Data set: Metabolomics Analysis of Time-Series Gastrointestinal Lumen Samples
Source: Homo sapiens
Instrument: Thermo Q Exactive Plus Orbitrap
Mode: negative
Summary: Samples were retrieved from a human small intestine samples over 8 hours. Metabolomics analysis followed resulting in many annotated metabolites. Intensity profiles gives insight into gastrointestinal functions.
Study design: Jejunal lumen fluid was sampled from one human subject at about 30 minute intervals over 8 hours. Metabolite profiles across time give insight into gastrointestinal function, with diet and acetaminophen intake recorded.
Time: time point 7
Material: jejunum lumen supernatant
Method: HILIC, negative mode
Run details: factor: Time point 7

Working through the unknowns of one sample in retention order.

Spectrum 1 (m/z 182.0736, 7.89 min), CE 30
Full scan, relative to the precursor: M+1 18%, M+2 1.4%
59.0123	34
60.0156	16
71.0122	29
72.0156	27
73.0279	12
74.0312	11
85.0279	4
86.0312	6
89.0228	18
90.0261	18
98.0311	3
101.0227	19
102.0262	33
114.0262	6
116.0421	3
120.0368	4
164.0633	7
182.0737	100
Ion formula C6H13O6-; adduct and structure open. What was isolated is the M+1 isotope of that ion.

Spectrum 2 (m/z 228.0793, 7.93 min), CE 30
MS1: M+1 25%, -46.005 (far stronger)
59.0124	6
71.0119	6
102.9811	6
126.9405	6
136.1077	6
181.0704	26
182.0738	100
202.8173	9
Ion formula C7H15O8-; adduct and structure open. What was isolated is the M+1 isotope of that ion.

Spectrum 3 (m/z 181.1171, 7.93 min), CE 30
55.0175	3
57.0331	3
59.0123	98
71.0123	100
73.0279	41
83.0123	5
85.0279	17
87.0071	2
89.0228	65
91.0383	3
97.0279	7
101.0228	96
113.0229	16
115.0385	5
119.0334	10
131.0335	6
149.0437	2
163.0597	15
Formula candidates: C6H17N2O4- (score 0.25, explains 66%). The spectrum may be mixed.

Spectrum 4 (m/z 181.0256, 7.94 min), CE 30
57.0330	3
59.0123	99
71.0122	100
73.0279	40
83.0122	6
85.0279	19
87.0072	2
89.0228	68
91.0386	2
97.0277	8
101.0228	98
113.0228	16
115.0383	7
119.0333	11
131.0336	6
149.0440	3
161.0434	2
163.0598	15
Formula candidates: C5H10O5P- (score 0.68, explains 93%); C7H5N2O4- (score 0.30, explains 77%). The first would be C5H11O5P as [M-H]-. If C5H10O5P-: main product ions: 97.0277 C5H5O2-, 85.0279 C4H5O2-, 83.0122 C4H3O2-, 73.0279 C3H5O2-, 71.0122 C3H3O2-, 59.0123 C2H3O2-. The spectrum may be mixed.

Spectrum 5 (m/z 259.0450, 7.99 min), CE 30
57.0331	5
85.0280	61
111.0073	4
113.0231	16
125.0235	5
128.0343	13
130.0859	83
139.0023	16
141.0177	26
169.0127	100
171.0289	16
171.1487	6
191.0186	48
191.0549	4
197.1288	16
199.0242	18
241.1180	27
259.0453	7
Formula candidates: C9H12N2O5P- (score 0.08, explains 82%). The spectrum may be mixed.

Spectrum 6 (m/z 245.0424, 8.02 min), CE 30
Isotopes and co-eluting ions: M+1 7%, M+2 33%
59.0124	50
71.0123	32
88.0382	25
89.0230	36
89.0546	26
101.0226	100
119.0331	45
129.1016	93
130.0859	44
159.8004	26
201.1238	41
Small ions: 89.0230 C3H5O3-, 88.0382 C3H6NO2-, 71.0123 C3H3O2-, 59.0124 C2H3O2-.

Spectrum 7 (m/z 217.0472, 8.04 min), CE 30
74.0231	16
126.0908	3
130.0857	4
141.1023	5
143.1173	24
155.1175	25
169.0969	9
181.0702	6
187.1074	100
Ion formula C6H14ClO6-; adduct and structure open. Much of the strong signal is not assigned to this ion. The spectrum may be mixed.

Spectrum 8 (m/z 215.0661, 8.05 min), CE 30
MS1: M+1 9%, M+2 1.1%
82.0285	10	C4H4NO-
85.0391	3
87.0075	5	C3H3O3-
89.0230	3
128.0337	13	C5H6NO3- loss of C3H5NO2
141.0653	53	C6H9N2O2- loss of C2H2O3
153.0653	40	C7H9N2O2- loss of CH2O3
171.0755	11	C7H11N2O3- loss of CO2
185.0553	100	C7H9N2O4- loss of CH2O
215.0665	28	precursor
[M-H]- of C8H12N2O5; probably O=C1CCC(C(=O)NC(CO)C(=O)O)N1 or a near isomer. Class: Carboxylic acids and derivatives.
Ranked candidates for C8H12N2O5 [M-H]-: O=C1CCC(C(=O)NC(CO)C(=O)O)N1: 0.71; none of these: 0.29

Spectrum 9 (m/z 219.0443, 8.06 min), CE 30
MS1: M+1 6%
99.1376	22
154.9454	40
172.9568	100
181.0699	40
Tentative composition C6H14ClO6-. What was isolated is the M+2 isotope of that ion.

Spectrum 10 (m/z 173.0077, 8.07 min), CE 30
71.0123	2
72.9916	5	C2HO3-
73.0392	5
74.0230	14
85.0279	28	C4H5O2- loss of C2O4
99.0072	5	C4H3O3- loss of C2H2O3
101.0228	6	C4H5O3- loss of C2O3
111.0072	100	C5H3O3- loss of CH2O3
112.9866	6	C4HO4- loss of C2H4O2
116.0702	22
129.0179	12	C5H5O4- loss of CO2
129.1017	53
142.9971	8	C5H3O5- loss of CH2O
154.9459	48
154.9974	17
173.0078	10	precursor
Likely formula C6H6O6 ([M-H]-, ion C6H5O6-). The spectrum may be mixed.

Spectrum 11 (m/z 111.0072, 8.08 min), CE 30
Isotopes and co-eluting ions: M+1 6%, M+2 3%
67.0173	32	C4H3O- loss of CO2
105.5737	7
111.0072	100	precursor
Ion formula C5H3O3-; adduct and structure open. May be an in-source fragment.

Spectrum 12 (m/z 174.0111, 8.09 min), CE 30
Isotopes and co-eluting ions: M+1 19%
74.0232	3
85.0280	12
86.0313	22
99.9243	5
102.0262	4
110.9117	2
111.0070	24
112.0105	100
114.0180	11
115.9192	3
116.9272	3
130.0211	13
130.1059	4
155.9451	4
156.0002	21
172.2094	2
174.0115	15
Ion formula C6H5O6-; adduct and structure open. What was isolated is the M+1 isotope of that ion.

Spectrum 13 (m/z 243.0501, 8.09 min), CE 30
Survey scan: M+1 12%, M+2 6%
52.0524	2
83.0123	3	C4H3O2-
125.0228	39	C6H5O3-
127.0389	4	C6H7O3-
127.0500	8
139.0386	16	C7H7O3-
160.8136	2
165.0180	2	C8H5O4- loss of C2H6O3
183.0282	17	C8H7O5- loss of C2H4O2
243.0498	100	precursor
Tentative composition C10H11O7-.

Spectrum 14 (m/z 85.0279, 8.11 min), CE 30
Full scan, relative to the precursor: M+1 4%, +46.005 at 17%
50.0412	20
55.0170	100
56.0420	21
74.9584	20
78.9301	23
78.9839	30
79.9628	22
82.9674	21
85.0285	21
Formula candidates: C4H5O2- (score 0.46, explains 23%). Mass differences fit CH2O to 55.0170. Small ions: 55.0170 C3H3O-.

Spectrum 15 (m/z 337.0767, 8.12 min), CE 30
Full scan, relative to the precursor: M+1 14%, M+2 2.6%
75.0072	6	C2H3O3-
113.0228	2	C5H5O3-
115.0017	3	C4H3O4-
125.0230	1
135.0285	2
141.0178	3	C6H5O4-
169.0128	1
174.0155	43
175.0233	8	C6H7O6-
277.0558	4	C10H13O9- loss of C2H4O2
337.0766	100	precursor
[M-H]- of C12H18O11; a weak lead is ascorbyl glucoside, O=C1OC(C(O)CO)C(O)=C1OC1OC(CO)C(O)C(O)C1O or something close to it.
Ranked candidates for C12H18O11 [M-H]-: ascorbyl glucoside, O=C1OC(C(O)CO)C(O)=C1OC1OC(CO)C(O)C(O)C1O: 0.70; none of these: 0.30

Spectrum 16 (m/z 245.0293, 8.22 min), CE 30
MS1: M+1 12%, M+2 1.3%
83.0123	7	C4H3O2-
111.0072	100	C5H3O3-
113.0230	25	C5H5O3-
113.0342	5
125.0235	2
129.1017	3
130.0857	36
140.0703	2
141.0178	7	C6H5O4-
154.9969	43
155.0448	15
157.0128	13	C6H5O5- loss of C3H4O3
183.1122	7
185.0445	2
201.0395	3
210.0761	6
227.1030	14
245.0304	15	precursor
Tentative composition C9H9O8-.

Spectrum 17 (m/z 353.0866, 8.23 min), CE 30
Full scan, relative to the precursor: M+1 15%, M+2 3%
135.0436	3
173.0442	5	C7H9O5- (*C1CC(O)(C(=O)O)CC(O)C1O)
179.0337	6	C9H7O4- caffeate
191.0547	100	C7H11O6- quinate
353.0860	2	precursor
[M-H]- of C16H18O9, probably Chlorogenic Acid, O=C(C=Cc1ccc(O)c(O)c1)OC1CC(O)(C(=O)O)CC(O)C1O. Class: Organooxygen compounds.
Ranked candidates for C16H18O9 [M-H]-: Chlorogenic Acid, O=C(C=Cc1ccc(O)c(O)c1)OC1CC(O)(C(=O)O)CC(O)C1O: 0.89; none of these: 0.11

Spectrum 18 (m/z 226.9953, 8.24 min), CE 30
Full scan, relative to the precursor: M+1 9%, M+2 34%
57.0330	27	C3H5O-
59.0125	8	C2H3O2-
71.0124	9	C3H3O2-
83.0120	12	C4H3O2-
85.0276	13	C4H5O2-
99.0072	78	C4H3O3-
110.9989	9
111.0070	71	C5H3O3-
112.9863	100	C4HO4-
113.0343	12
129.0179	31	C5H5O4- loss of CH3ClO3
140.0701	24
156.1022	8
173.0078	28	C6H5O6- loss of H3ClO
181.0702	50
183.1125	15
210.0750	8
226.9948	11	precursor
Likely formula C6H9ClO7 ([M-H]-, ion C6H8ClO7-).
Ranked candidates: O=C1OC(C(O)CO)C2(O)OC12O as [M+Cl]-: 0.08; 5-[(1S)-1,2-dihydroxyethyl]-4-hydroperoxyoxolane-2,3-dione, O=C1OC(C(O)CO)C(OO)C1=O as [M+Cl]-: 0.07; 5-[(1S)-1,2-dihydroxyethyl]-3,3-dihydroxyoxolane-2,4-dione, O=C1OC(C(O)CO)C(=O)C1(O)O as [M+Cl]-: 0.06; O=C(O)C(O)C(O)C(Cl)C(O)C(=O)O as [M-H]- (in silico): 0.04; none of these: 0.75

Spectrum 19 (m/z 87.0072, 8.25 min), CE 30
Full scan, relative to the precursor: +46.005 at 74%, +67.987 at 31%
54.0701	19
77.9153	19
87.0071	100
Tentative composition C3H3O3-.

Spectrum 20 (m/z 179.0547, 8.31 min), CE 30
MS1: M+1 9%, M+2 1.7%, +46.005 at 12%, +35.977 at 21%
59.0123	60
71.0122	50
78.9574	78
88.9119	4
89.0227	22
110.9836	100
Tentative composition C6H11O6-. Much of the strong signal is not assigned to this ion.

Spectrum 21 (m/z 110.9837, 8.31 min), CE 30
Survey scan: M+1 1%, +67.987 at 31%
52.1709	3
63.2584	3
68.4093	3
78.9575	100	O3P- loss of CH4O
92.0860	3
Likely formula CH5O4P ([M-H]-, ion CH4O4P-). This scan alone may not settle the call.
Ranked candidates for CH5O4P [M-H]-: Methyl dihydrogen phosphate, COP(=O)(O)O: 0.41; (Hydroxymethyl)phosphonic acid, O=P(O)(O)CO: 0.09; none of these: 0.50

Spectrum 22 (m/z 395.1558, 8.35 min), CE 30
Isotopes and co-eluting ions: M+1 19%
73.0393	6	C2H5N2O-
74.0233	6	C2H4NO2-
103.0500	23
104.0337	17	C3H6NO3-
130.0606	100
142.0609	6
156.0765	8
160.0724	7
172.0762	14	C11H10NO-
186.0547	15	C11H8NO2-
221.0911	7
303.1471	8
308.1250	21	C14H18N3O5- loss of CH6NNaO2
309.9570	4
335.1359	19	C15H19N4O5- loss of H5NaO2
365.1455	71
377.1439	5	C15H22N4NaO6- loss of H2O
395.1556	93
Likely formula C15H26N4O7 ([M+Na-2H]-, ion C15H24N4NaO7-). Class: Polypeptides. Another ion of the same compound would help confirm this.

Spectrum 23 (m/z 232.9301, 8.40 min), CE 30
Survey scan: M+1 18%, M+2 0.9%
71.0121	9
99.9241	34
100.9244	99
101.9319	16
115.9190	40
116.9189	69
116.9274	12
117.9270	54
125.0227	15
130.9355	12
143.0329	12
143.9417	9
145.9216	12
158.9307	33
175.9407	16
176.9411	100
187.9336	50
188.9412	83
Likely inorganic or metal-containing ion.

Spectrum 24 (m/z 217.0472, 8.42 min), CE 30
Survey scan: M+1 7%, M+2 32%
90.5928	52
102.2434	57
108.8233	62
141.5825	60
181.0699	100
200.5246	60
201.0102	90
Ion formula C6H14ClO6-; adduct and structure open. Another ion of the same compound would help confirm this. Much of the strong signal is not assigned to this ion.

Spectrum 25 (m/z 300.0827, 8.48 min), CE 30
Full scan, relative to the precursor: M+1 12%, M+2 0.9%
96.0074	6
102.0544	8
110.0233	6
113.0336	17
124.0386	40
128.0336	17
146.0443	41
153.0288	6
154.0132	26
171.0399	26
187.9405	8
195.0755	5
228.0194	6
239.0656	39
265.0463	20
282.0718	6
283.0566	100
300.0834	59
Formula candidates: C11H14N3O7- (score 0.49, explains 88%); C9H19NO8P- (score 0.22, explains 85%). Mass differences fit NH3 to 283.0566, H2O + NH3 to 265.0463, C5H7NO3 to 171.0399. Small ions: 102.0544 C4H8NO2-.
